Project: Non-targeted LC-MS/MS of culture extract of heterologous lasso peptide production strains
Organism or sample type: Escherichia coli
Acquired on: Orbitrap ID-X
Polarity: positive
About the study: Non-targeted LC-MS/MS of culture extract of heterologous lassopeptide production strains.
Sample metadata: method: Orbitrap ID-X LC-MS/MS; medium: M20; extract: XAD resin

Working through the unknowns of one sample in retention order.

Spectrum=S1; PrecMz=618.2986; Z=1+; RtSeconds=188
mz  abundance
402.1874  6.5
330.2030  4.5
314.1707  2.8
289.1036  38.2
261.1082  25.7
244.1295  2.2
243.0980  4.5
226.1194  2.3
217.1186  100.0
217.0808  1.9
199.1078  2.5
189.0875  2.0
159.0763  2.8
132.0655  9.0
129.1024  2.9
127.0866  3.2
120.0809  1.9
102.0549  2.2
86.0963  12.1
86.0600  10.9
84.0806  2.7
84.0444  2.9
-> Low-mass fragments fit 132.0655 C5H10NO3+, 86.0963 C5H12N+, 86.0600 C4H8NO+.

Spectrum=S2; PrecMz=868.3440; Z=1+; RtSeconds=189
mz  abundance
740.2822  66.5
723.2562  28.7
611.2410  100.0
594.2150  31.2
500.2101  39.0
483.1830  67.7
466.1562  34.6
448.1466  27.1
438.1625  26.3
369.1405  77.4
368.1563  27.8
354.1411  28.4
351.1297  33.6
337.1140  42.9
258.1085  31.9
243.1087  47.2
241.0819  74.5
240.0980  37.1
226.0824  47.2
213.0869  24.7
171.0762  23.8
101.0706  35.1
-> Low-mass fragments fit 171.0762 C7H11N2O3+, 101.0706 C4H9N2O+.

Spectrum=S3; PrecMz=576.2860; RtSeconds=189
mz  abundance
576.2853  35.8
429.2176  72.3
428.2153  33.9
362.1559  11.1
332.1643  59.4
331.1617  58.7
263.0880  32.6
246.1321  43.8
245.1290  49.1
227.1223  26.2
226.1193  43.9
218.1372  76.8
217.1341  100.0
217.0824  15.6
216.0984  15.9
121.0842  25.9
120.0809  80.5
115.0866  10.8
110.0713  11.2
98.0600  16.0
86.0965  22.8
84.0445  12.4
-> Likely NC(=O)CCC(NC(=O)C1CCCN1C(=O)C1CCCN1C(=O)C(N)Cc1ccccc1)C(=O)NC(CO)C(=O)O or a close isomer (C27H38N6O8, [M+H]+). The selected precursor is its M+1 isotope peak. Confidence 0.73.
